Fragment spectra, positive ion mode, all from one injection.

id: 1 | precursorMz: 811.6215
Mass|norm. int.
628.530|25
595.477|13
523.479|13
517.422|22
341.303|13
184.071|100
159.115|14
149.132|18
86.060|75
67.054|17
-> Low-mass fragments fit 149.132 C11H17+, 86.060 C4H8NO+, 67.054 C5H7+.

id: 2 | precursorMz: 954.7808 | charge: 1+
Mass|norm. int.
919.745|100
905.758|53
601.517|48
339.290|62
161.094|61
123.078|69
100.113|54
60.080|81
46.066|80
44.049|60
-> Mass differences fit H2O + NH3 to 919.745. Low-mass fragments fit 60.080 C3H10N+, 44.049 C2H6N+.

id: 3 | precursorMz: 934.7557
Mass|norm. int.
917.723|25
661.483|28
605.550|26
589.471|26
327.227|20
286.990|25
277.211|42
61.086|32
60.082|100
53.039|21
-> Not annotated.

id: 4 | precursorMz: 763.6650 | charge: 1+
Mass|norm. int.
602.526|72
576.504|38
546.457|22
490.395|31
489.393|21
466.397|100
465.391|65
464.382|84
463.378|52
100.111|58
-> Low-mass fragments fit 100.111 C6H14N+.

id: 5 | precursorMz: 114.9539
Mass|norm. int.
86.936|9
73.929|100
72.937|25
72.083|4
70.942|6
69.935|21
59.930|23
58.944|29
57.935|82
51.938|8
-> Likely inorganic or metal-containing ion. Estimated probability 0.80.

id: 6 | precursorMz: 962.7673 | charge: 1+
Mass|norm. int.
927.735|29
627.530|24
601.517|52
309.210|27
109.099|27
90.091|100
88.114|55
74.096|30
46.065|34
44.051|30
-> Low-mass fragments fit 90.091 C4H12NO+, 74.096 C4H12N+, 46.065 C2H8N+.

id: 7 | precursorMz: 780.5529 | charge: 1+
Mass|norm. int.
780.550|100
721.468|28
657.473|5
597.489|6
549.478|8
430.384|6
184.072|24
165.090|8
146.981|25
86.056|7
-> Best ion formula, uncertain: C44H79NO8P+.

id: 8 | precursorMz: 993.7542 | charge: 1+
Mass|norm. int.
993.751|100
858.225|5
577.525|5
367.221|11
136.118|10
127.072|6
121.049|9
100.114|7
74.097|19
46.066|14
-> Low-mass fragments fit 74.097 C4H12N+.

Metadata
Source: Homo sapiens
MS platform: 6545 Q-TOF LC/MS
Title: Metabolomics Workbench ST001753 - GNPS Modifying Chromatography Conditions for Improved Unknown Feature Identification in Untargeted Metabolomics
Tags: GNPS
